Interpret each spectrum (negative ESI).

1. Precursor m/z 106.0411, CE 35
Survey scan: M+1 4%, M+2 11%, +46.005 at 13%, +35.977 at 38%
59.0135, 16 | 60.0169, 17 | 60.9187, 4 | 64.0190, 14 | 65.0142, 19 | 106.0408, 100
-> Ion formula C5H4N3-; adduct and structure open. May be an in-source fragment. Observed at 11.3 min.

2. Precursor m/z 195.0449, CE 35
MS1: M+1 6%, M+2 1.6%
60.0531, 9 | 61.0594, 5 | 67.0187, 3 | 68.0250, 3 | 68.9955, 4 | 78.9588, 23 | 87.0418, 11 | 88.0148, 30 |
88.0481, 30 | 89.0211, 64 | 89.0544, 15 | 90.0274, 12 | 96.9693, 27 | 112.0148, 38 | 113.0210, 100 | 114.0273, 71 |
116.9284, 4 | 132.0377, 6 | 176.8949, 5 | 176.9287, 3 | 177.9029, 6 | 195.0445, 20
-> Best ion formula, uncertain: C5H11N2O4S-. This spectrum alone may not be enough to confirm it. Some main peaks are unassigned, so the spectrum may be mixed. Observed at 11.9 min.

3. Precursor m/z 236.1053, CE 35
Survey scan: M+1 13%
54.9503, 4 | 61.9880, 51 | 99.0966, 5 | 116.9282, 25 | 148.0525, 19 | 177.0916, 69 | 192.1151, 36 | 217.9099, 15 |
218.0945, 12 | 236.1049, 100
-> Losses from the precursor: H2O to 218.0945, CO2 to 192.1151. No formula scored well. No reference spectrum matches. Observed at 13.4 min.

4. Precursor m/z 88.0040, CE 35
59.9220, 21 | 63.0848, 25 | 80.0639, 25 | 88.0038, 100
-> Best ion formula, uncertain: C2H2NO3-. Observed at 13.6 min.

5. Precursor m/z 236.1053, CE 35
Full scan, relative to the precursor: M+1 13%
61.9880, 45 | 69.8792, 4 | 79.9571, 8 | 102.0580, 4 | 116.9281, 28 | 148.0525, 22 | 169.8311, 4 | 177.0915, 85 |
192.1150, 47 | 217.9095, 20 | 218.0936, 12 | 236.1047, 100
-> Losses from the precursor: H2O to 218.0936, CO2 to 192.1150. No formula scored well. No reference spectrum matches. Observed at 14.0 min.

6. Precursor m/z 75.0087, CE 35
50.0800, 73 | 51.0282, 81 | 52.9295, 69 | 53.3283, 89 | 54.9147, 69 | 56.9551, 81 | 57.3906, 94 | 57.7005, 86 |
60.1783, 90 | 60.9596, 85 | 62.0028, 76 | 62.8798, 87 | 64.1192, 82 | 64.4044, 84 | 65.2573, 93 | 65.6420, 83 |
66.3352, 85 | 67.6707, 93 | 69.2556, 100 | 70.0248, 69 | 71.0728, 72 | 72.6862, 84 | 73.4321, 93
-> Best ion formula, uncertain: C2H3O3-. Some main peaks are unassigned, so the spectrum may be mixed. Observed at 15.0 min.

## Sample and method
Organism: Homo sapiens
Acquired on: Thermo Orbitrap Fusion Lumos Tribrid
Method: HILIC negative mode
Clinical group: leukemia
Material: pre-infusion CD19 CAR-T cells
This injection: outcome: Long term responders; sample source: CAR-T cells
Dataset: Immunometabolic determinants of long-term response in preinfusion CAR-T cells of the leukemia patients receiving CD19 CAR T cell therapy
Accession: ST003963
